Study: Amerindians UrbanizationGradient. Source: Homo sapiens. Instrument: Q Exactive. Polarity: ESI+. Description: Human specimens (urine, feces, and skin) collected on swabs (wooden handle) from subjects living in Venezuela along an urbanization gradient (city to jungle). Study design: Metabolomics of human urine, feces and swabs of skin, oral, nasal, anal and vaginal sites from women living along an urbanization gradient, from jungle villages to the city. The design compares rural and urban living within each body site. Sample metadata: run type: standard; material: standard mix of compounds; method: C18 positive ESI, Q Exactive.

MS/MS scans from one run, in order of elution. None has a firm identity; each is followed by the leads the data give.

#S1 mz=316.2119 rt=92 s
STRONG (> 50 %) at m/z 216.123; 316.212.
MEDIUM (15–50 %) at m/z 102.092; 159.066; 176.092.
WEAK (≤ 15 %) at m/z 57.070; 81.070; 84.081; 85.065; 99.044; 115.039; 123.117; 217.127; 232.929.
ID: [M+H]+ of C16H29NO5; best candidate, uncertain: COC(=O)CCC(=O)OCCN1C(C)(C)CC(O)CC1(C)C.
Ranked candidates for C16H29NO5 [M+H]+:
- COC(=O)CCC(=O)OCCN1C(C)(C)CC(O)CC1(C)C 0.65
- C=C(CC(=O)OC)OOCCN1C(C)(C)CC(O)CC1(C)C 0.06
- COC(=O)CCC(=O)OCCN1C(C)(C)CCC(O)C1(C)C 0.03
- none of these 0.26
Peak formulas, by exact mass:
- 316.212 C16H30NO5+ (precursor)
- 216.123 C10H18NO4+
- 176.092 C7H14NO4+
- 159.066 C7H11O4+
- 123.117 C9H15+
- 115.039 C5H7O3+
- 102.092 C5H12NO+
- 85.065 C5H9O+
- 84.081 C5H10N+
- 81.070 C6H9+

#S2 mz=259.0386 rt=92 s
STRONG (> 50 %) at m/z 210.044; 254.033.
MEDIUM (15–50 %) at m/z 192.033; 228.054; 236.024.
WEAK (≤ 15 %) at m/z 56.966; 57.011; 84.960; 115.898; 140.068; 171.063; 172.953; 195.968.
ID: Likely metal adduct ion.

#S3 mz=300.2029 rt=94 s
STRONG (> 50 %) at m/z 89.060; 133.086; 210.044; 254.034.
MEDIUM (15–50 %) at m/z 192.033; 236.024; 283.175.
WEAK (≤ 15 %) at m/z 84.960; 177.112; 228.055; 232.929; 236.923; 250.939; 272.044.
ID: Ion formula C12H30NO7+; adduct and structure open. Much of the strong signal is not assigned to this ion.

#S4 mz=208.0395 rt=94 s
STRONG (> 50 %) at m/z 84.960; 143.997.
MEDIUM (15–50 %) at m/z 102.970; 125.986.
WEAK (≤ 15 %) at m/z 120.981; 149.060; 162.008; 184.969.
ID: Probably not a sample metabolite as such: calcium adduct ion, CaC7H10N3O2+.

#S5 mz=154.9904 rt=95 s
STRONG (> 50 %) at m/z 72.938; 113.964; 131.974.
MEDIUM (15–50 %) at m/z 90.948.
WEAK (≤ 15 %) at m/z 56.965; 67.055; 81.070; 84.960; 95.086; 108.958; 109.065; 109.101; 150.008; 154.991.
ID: Likely inorganic or metal-containing ion.

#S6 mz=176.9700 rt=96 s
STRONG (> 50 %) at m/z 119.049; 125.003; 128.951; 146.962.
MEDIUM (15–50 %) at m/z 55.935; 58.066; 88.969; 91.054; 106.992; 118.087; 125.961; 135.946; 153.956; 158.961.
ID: Likely inorganic or metal-containing ion.

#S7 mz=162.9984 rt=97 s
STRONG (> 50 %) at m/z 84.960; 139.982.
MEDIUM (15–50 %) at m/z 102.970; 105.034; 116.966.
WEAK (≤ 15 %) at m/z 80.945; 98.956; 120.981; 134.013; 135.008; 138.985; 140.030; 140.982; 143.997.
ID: Likely inorganic or metal-containing ion. A better scan would help confirm this.

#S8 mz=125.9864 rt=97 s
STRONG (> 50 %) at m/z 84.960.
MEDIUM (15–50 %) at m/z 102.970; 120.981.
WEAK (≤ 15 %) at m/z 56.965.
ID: Probably not a sample metabolite as such: calcium adduct ion, CaC3H4NO2+.

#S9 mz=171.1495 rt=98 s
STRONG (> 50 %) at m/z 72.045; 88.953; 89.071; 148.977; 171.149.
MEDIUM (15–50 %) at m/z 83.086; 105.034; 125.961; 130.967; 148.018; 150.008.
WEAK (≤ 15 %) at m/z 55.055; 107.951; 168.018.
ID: C9H19N2O+; most likely C9H18N2O as [M+H]+. No structure assigned. Much of the strong signal is not assigned to this ion.

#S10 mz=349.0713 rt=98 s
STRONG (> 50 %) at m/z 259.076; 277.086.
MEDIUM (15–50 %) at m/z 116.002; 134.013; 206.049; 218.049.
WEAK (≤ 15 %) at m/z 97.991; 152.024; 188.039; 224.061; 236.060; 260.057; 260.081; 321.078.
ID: Probably not a sample metabolite as such: calcium adduct ion, CaC14H17N2O6+.

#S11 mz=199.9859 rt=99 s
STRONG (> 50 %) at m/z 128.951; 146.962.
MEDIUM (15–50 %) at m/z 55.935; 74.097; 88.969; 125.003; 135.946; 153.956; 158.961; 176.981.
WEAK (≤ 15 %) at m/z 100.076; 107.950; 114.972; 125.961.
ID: Likely inorganic or metal-containing ion.

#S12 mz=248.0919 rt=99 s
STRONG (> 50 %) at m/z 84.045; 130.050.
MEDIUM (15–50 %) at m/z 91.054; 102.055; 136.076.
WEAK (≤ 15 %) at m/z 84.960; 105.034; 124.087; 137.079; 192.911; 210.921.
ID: Tentatively N-Phenylacetylglutamic acid, O=C(O)CCC(NC(=O)Cc1ccccc1)C(=O)O or a related isomer (C13H15NO5, [M+H-H2O]+).
Ranked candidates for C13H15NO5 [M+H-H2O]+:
- N-Phenylacetylglutamic acid, O=C(O)CCC(NC(=O)Cc1ccccc1)C(=O)O 0.44
- none of these 0.56
Peak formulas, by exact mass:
- 136.076 C8H10NO+
- 130.050 C5H8NO3+
- 102.055 C4H8NO2+
- 91.054 C7H7+
- 84.045 C4H6NO+

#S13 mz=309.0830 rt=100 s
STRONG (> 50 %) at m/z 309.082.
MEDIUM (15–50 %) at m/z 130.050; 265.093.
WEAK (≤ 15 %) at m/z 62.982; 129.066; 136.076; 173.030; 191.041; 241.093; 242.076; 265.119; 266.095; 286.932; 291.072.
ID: Formula candidates: C12H13N4O6+ (score 0.80, explains 69%). If right, neutral C12H12N4O6, [M+H]+. If C12H13N4O6+: assigned ions: 291.072 C12H11N4O5+, 265.093 C11H13N4O4+, 191.041 C4H7N4O5+, 173.030 C4H5N4O4+, 136.076 C8H10NO+, 130.050 C5H8NO3+, 129.066 C5H9N2O2+. Neutral losses: H2O to 291.072, CO2 to 265.093.

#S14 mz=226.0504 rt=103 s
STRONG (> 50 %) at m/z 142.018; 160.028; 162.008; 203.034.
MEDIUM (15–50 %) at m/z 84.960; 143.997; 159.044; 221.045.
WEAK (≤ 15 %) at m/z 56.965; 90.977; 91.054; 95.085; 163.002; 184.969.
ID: Probably not a sample metabolite as such: calcium adduct ion, CaC7H12N3O3+.

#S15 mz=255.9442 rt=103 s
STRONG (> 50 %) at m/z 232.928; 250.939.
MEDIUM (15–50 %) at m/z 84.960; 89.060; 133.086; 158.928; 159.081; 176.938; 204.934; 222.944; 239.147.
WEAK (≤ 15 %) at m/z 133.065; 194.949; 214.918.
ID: Likely inorganic or metal-containing ion.

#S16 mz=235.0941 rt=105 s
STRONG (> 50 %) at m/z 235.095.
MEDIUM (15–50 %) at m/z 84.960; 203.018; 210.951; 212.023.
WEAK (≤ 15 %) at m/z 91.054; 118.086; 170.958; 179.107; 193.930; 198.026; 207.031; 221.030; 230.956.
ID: Ion formula C11H16NaO4+; adduct and structure open. This ion alone may not settle the call.

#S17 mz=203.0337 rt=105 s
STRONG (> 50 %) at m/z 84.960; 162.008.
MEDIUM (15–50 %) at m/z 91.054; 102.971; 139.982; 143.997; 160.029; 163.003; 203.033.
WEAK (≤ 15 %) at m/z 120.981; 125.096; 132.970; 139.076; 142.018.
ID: Probably not a sample metabolite as such: calcium adduct ion, CaC5H11N2O4+.

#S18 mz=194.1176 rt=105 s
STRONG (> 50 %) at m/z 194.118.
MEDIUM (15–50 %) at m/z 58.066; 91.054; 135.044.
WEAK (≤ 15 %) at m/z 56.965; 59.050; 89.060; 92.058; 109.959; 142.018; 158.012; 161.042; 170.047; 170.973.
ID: C11H16NO2+; most likely C11H15NO2 as [M+H]+. No structure assigned. A better scan would help confirm this.
Ranked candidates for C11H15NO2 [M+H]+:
- 4-[2-(methylamino)propyl]benzoic acid, CNC(C)Cc1ccc(C(=O)O)cc1 0.03
- 1,3-Benzodioxolylbutanamine, CCC(N)Cc1ccc2c(c1)OCO2 0.03
- CNC(C)Cc1cccc(C(=O)O)c1 (in silico) 0.03
- Butyl 4-aminobenzoate, CCCCOC(=O)c1ccc(N)cc1 0.03
- none of these 0.88
Peak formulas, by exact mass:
- 194.118 C11H16NO2+ (precursor)
- 135.044 C8H7O2+
- 91.054 C7H7+
- 59.050 C3H7O+
- 58.066 C3H8N+

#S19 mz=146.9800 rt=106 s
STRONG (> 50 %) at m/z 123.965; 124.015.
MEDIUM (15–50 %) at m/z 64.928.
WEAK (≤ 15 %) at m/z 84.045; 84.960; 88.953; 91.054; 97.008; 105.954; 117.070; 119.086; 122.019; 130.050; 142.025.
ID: Unknown.

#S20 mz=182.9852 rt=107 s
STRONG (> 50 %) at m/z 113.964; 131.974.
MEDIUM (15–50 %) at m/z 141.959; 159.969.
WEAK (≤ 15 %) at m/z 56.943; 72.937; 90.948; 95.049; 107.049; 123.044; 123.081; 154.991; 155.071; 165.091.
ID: Likely inorganic or metal-containing ion.

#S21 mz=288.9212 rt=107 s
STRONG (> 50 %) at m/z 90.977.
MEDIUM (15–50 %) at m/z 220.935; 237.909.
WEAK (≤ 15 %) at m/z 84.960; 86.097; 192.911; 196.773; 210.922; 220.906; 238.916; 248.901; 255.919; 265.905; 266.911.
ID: Likely inorganic or metal-containing ion.

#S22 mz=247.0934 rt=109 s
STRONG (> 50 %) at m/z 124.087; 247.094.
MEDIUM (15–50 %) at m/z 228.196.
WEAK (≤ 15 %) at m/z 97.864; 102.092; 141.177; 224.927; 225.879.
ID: Best ion formula, uncertain: C12H16NaO4+. This ion alone may not settle the call.

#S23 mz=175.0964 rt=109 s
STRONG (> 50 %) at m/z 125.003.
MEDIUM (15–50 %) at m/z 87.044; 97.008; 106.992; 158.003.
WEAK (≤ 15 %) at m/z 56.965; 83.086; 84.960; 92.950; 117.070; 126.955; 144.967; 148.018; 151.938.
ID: Best ion formula, uncertain: C8H15O4+. This ion alone may not settle the call. Much of the strong signal is not assigned to this ion.

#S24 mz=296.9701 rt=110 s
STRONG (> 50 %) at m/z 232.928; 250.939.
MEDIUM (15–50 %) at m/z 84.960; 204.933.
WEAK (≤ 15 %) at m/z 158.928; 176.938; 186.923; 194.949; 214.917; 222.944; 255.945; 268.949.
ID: Likely inorganic or metal-containing ion.

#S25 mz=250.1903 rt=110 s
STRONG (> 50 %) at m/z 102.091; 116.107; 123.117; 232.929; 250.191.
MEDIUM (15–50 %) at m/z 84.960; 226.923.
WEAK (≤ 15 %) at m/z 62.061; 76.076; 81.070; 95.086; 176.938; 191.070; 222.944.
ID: Small ions: 123.117 C9H15+, 116.107 C6H14NO+, 102.091 C5H12NO+, 95.086 C7H11+, 81.070 C6H9+, 76.076 C3H10NO+, 62.061 C2H8NO+.

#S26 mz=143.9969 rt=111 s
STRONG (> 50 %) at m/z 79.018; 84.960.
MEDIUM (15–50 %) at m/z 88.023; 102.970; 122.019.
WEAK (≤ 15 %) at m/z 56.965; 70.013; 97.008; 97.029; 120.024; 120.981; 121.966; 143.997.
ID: Likely inorganic or metal-containing ion. A better scan would help confirm this.

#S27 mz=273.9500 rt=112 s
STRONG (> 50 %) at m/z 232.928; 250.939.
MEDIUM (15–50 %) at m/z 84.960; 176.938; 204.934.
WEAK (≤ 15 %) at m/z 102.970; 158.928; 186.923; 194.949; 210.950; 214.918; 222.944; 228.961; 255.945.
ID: Likely inorganic or metal-containing ion.

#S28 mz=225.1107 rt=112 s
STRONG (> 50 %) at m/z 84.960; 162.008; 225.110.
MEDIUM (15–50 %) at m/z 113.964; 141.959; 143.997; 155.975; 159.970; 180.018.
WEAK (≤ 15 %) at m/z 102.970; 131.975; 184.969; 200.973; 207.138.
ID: Best ion formula, uncertain: C10H18NaO4+. A better scan would help confirm this. Much of the strong signal is not assigned to this ion.

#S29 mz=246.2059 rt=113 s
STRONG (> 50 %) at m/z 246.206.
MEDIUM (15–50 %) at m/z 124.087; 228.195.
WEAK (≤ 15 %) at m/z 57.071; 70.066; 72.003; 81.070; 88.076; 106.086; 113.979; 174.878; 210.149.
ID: Best ion formula, uncertain: C13H28NO3+.
Peak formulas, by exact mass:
- 246.206 C13H28NO3+ (precursor)
- 228.195 C13H26NO2+
- 106.086 C4H12NO2+
- 88.076 C4H10NO+
- 81.070 C6H9+
- 70.066 C4H8N+
- 57.071 C4H9+
